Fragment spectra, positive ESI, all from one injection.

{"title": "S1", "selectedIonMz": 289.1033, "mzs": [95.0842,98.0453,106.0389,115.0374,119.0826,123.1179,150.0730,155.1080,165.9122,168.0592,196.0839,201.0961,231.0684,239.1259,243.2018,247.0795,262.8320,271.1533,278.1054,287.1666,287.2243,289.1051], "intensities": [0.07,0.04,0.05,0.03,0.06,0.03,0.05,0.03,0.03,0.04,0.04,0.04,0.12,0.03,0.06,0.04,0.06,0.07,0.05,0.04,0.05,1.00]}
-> Ion formula probably C14H18NaO5+. This scan alone may not settle the call. tR 3.4 min.

{"title": "S2", "selectedIonMz": 298.1776, "mzs": [83.0839,105.0324,122.0932,124.0729,126.0906,127.0934,148.0735,152.0696,166.0851,180.1020,198.1130,209.1069,211.1218,212.1288,225.1366,226.1442,268.1665,269.1250,285.1609,286.1622,289.1685,298.1775], "intensities": [0.41,0.04,0.04,0.07,1.00,0.10,0.04,0.07,0.15,0.07,0.08,0.04,0.10,0.07,0.06,0.06,0.09,0.06,0.13,0.05,0.05,0.48], "annotation": ["","","C6H13NNa+","C5H11NNaO+","C7H12NO+","","","C8H10NO2+","C9H12NO2+","C10H14NO2+","","","","","","","C16H23NNaO+ (CH2O lost)","","","","","precursor"]}
-> Ion formula probably C17H25NNaO2+. This scan alone may not settle the call. tR 3.5 min.
Structure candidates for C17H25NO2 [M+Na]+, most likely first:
  Menthyl anthranilate, CC1CCC(C(C)C)C(OC(=O)c2ccccc2N)C1 (13%)
  not listed (87%)

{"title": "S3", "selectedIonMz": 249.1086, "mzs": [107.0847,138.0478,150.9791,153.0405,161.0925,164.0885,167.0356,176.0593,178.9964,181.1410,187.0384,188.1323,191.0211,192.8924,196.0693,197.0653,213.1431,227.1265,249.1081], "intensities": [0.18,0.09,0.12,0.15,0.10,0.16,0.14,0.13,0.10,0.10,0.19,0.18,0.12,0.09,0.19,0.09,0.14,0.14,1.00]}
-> Ion formula probably C12H18NaO4+. This scan alone may not settle the call. tR 3.5 min.

{"title": "S4", "selectedIonMz": 307.2007, "mzs": [83.0845,110.0945,122.0949,123.0991,124.9944,126.0881,127.0971,136.1039,164.1054,180.0997,182.1168,183.1183,230.0854,234.1498,247.1796,248.1839,266.1007,289.0675,289.1908,290.1885,305.1796,307.2018], "intensities": [0.04,0.02,0.22,0.02,0.01,0.05,0.02,0.02,0.10,0.07,1.00,0.07,0.02,0.02,0.18,0.04,0.01,0.01,0.04,0.01,0.01,0.54], "annotation": ["C6H11+","","","","","","","","C10H14NO+","","C10H16NO2+","","","","C15H23N2O+ (C2H4O2 lost)","","","","C17H25N2O2+ (H2O lost)","","","precursor"]}
-> Ion formula probably C17H27N2O3+. This scan alone may not settle the call. tR 3.7 min.

{"title": "S5", "selectedIonMz": 593.3330, "mzs": [164.0704,166.0855,180.1013,211.1222,212.1299,225.1379,270.1352,271.1438,272.1503,283.1433,285.1595,286.1637,343.1650,344.1718,345.1789,346.1823,468.2481,469.2552,470.2643,471.2680,591.3182,593.3332], "intensities": [0.03,0.05,0.03,0.06,0.03,0.04,0.02,0.04,0.03,0.02,0.17,0.03,0.54,0.71,0.49,0.09,0.11,0.09,0.34,0.08,0.09,1.00], "annotation": ["C9H10NO2+","C9H12NO2+","C10H14NO2+","C14H15N2+","","C15H17N2+","","C16H19N2O2+","","","C17H21N2O2+","","C19H23N2O4+","C19H24N2O4+•","C19H25N2O4+","","C26H34N3O5+","","C26H36N3O5+","","","precursor"]}
-> C33H45N4O6+; most likely C33H44N4O6 as [M+H]+. No structure assigned. tR 3.5 min.
Structure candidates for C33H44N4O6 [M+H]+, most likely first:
  CCC1=C(C)C(=O)NC1CC1=NC(=Cc2[nH]c(CC3NC(=O)C(CC)C3C)c(C)c2CCC(=O)O)C(CCC(=O)O)=C1C (in silico) (12%)
  CCC=C(C)C(Cc1[nH]c(C=C2N=C(CC3NC(=O)C(C)=C3CC)C(C)=C2CCC(=O)O)c(CCC(=O)O)c1C)NC=O (4%)
  not listed (84%)

{"title": "S6", "selectedIonMz": 399.1650, "mzs": [87.0457,89.0580,117.0899,149.0600,150.0628,184.0666,193.0858,215.0251,233.1016,272.1316,293.0967,337.0827,337.1324,337.6748,338.1910,343.2250,362.7021,364.2077,378.8788,397.1689,397.2186,397.2628], "intensities": [0.04,0.15,0.04,1.00,0.08,0.04,0.10,0.05,0.09,0.04,0.09,0.04,0.06,0.07,0.04,0.04,0.04,0.05,0.04,0.04,0.07,0.05], "annotation": ["","","","C9H9O2+","","","C11H13O3+","","C10H17O6+","","","","","","","","","","","","",""]}
-> Ion formula probably C19H27O9+. This scan alone may not settle the call. tR 3.8 min.

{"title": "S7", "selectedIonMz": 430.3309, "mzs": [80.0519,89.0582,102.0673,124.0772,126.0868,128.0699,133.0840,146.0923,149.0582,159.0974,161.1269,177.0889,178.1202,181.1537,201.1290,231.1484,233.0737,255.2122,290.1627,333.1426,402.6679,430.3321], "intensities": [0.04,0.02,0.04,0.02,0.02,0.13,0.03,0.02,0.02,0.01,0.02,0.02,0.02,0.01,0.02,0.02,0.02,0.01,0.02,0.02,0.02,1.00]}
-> Ion formula probably C27H44NO3+. tR 3.5 min.

{"title": "S8", "selectedIonMz": 330.2636, "mzs": [91.0516,96.0505,105.0341,125.0953,144.1378,145.1527,149.0590,149.1290,150.0601,171.0211,175.1180,184.1294,202.1489,209.1198,218.0848,228.1065,295.1955,295.2279,307.1318,312.2566,314.1083,330.2650], "intensities": [0.06,0.05,0.10,0.05,0.96,0.05,1.00,0.04,0.07,0.04,0.06,0.05,0.05,0.07,0.05,0.06,0.06,0.06,0.06,0.04,0.07,0.47], "annotation": ["","","C7H5O+","C8H13O+","C8H18NO+","","C9H9O2+","","","","","","","","","","","","","","","precursor"]}
-> C18H36NO4+; most likely C18H35NO4 as [M+H]+. No structure assigned. This scan alone may not settle the call. tR 3.7 min.

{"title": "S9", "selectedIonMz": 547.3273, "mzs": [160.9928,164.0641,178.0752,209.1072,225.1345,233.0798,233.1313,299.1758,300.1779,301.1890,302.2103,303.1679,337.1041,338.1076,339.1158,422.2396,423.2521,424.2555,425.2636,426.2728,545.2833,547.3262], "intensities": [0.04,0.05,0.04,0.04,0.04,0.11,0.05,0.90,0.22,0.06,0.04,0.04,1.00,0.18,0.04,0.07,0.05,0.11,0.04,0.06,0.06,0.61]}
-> Ion formula probably C32H43N4O4+. This scan alone may not settle the call. tR 3.9 min.

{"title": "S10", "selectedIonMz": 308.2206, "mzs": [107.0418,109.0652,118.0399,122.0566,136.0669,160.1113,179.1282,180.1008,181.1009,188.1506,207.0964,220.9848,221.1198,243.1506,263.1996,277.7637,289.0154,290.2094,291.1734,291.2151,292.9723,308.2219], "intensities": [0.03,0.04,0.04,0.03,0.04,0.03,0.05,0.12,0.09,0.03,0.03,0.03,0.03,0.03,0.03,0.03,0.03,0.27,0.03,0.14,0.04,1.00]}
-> Composition C18H30NO3+; not identified further. This scan alone may not settle the call. tR 3.6 min.

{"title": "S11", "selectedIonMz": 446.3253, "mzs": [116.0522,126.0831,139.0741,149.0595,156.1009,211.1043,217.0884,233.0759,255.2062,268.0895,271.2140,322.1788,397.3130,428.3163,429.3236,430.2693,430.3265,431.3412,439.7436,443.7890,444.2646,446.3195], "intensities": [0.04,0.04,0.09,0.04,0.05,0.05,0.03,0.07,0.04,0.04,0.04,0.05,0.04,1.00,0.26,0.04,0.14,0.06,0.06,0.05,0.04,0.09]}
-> Composition C27H44NO4+; not identified further. tR 3.7 min.

{"title": "S12", "selectedIonMz": 481.2786, "mzs": [99.0436,139.0735,145.0999,171.1163,211.1451,367.1874,367.2268,381.2446,391.2241,399.2537,403.2475,409.2354,421.2591,427.2480,428.2478,435.2723,445.2592,463.2685,464.2704,465.2634,479.2071,481.2780], "intensities": [0.04,0.03,0.03,0.03,0.03,0.03,0.03,0.03,0.03,0.04,0.04,0.07,0.05,0.15,0.04,0.04,0.11,0.59,0.16,0.03,0.03,1.00], "annotation": ["C5H7O2+","","C11H13+","C13H15+","","C23H27O4+","C24H31O3+","","C26H31O3+ (H10O5 lost)","","C24H35O5+ (C2H6O3 lost)","C26H33O4+ (H8O4 lost)","","C26H35O5+ (3 H2O lost)","","C25H39O6+ (CH2O2 lost)","","C26H39O7+ (H2O lost)","","","","precursor"]}
-> C26H41O8+; most likely C26H40O8 as [M+H]+. No structure assigned. tR 3.7 min.

{"title": "S13", "selectedIonMz": 345.0959, "mzs": [105.0322,106.0345,138.0874,153.0205,163.0741,164.0760,205.1643,225.0927,269.0487,284.0660,285.0331,287.0813,291.1967,301.0711,311.0532,315.0469,316.0538,325.3448,329.0658,330.0755,331.0770,345.0945], "intensities": [0.22,0.12,0.05,0.05,1.00,0.11,0.04,0.05,0.04,0.11,0.04,0.06,0.04,0.10,0.05,0.24,0.04,0.04,0.08,0.05,0.04,0.87], "annotation": ["C7H5O+","","","","C10H11O2+","","","","","C16H12O5+•","","","","","C17H11O6+ (CH6O lost)","","","","","","","precursor"]}
-> C18H17O7+; most likely C18H16O7 as [M+H]+. No structure assigned. Likely class: Flavonoids. tR 3.5 min.
Structure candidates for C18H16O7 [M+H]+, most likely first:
  Cirsilineol, COc1cc(-c2cc(=O)c3c(O)c(OC)c(OC)cc3o2)ccc1O (8%)
  5,7-Dihydroxy-8,2',6'-trimethoxyflavone, COc1cccc(OC)c1-c1cc(=O)c2c(O)cc(O)c(OC)c2o1 (5%)
  not listed (87%)

{"title": "S14", "selectedIonMz": 333.1796, "mzs": [105.0322,137.0567,149.0587,150.0617,156.0824,212.0929,217.1414,227.1222,243.1467,244.1024,244.1489,245.1265,257.1666,258.1699,260.1519,271.1033,297.2074,301.1556,302.1622,303.1380,303.1676,333.1808], "intensities": [0.10,0.02,1.00,0.11,0.02,0.03,0.02,0.03,0.05,0.02,0.02,0.11,0.29,0.04,0.08,0.02,0.02,0.10,0.09,0.03,0.03,0.71], "annotation": ["C7H5O+","","C9H9O2+","","","","","","","","","C14H17N2O2+ (C4H8O2 lost)","","","","","","","","","","precursor"]}
-> C18H25N2O4+; most likely C18H24N2O4 as [M+H]+. No structure assigned. This scan alone may not settle the call. tR 3.6 min.

{"title": "S15", "selectedIonMz": 416.1918, "mzs": [89.0593,105.0341,112.0742,135.1178,145.0477,149.0583,150.0634,189.0754,219.1029,229.0187,293.1002,322.1059,328.0931,332.1763,337.1324,357.1775,379.2624,397.3473,399.1671,414.2025,414.3375,416.1940], "intensities": [0.17,0.16,0.10,0.07,0.14,1.00,0.24,0.12,0.08,0.08,0.34,0.07,0.08,0.08,0.17,0.10,0.08,0.08,0.28,0.11,0.67,0.12], "annotation": ["","C7H5O+","","","","C9H9O2+","","","","","C13H15N3O5+•","","","","","","","","","","","precursor"]}
-> Ion formula probably C20H26N5O5+. This scan alone may not settle the call. tR 3.8 min.

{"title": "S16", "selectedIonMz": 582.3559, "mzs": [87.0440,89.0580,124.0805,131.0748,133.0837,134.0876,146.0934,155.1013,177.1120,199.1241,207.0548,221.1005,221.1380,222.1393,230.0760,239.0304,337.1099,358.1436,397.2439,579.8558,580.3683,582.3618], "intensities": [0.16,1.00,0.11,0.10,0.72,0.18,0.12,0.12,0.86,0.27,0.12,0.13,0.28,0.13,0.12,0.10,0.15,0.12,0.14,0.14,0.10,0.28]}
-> Small ions: 87.0440 C4H7O2+. tR 3.5 min.

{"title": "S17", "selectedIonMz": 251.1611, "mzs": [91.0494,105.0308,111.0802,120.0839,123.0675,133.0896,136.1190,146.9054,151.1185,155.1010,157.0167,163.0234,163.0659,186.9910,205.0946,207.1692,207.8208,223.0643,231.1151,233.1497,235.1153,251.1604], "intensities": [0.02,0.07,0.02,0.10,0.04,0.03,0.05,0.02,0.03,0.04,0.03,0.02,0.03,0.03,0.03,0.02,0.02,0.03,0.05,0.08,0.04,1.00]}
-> Ion formula probably C13H24NaO3+. This scan alone may not settle the call. tR 3.7 min.

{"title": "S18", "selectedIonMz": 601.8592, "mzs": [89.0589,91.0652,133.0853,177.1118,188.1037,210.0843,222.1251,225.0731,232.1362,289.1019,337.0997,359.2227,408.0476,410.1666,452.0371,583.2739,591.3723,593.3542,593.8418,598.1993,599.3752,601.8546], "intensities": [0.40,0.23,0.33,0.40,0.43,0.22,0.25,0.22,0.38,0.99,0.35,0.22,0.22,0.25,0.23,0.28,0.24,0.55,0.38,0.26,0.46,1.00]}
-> Small ions: 133.0853 C6H13O3+, 89.0589 C4H9O2+. tR 3.5 min.

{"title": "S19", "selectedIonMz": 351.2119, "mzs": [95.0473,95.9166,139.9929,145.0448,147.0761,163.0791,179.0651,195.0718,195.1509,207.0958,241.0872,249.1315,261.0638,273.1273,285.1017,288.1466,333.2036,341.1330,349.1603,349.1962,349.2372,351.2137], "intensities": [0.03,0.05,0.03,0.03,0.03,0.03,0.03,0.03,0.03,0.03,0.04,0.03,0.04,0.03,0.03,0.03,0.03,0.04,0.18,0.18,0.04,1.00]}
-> Ion formula probably C18H32NaO5+. This scan alone may not settle the call. tR 3.6 min.

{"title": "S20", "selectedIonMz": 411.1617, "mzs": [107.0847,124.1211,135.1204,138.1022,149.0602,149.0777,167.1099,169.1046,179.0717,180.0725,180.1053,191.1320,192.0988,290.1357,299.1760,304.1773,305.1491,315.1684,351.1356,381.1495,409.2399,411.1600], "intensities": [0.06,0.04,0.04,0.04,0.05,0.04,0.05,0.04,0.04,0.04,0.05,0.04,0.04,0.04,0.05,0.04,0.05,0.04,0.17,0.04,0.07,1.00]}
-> Ion formula probably C18H28NaO9+. This scan alone may not settle the call. tR 3.8 min.

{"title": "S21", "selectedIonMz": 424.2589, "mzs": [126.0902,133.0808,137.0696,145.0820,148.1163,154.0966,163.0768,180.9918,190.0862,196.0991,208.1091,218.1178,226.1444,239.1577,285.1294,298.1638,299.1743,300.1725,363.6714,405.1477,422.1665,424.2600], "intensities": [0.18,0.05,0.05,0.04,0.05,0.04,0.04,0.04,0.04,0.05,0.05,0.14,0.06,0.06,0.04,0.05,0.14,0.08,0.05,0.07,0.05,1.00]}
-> Small ions: 154.0966 C7H12N3O+. tR 3.6 min.

{"title": "S22", "selectedIonMz": 625.3585, "mzs": [89.0596,133.0843,177.1113,180.1015,188.1021,271.1402,285.1573,301.1537,343.1634,344.1715,467.2413,468.2498,469.2479,591.3284,593.3342,594.3383,595.3370,615.3699,615.8728,622.0286,623.3359,625.3607], "intensities": [0.10,0.13,0.10,0.12,0.09,0.11,0.19,0.15,0.26,0.59,0.16,0.83,0.26,0.10,0.78,0.26,0.12,0.10,0.12,0.14,0.20,1.00], "annotation": ["","","","C10H14NO2+","C7H14N3O3+","","","C17H21N2O3+","C19H23N2O4+","C19H24N2O4+•","C28H35O6+","C31H34NO3+","","C34H45N3O6+•","","","","","","","","precursor"]}
-> C34H49N4O7+; most likely C34H48N4O7 as [M+H]+. No structure assigned. This scan alone may not settle the call. tR 3.5 min.

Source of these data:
Organism or sample type: Homo sapiens
Mass spectrometer: maXis
Sample: material: feces
Project: Danone fermentation study
Repository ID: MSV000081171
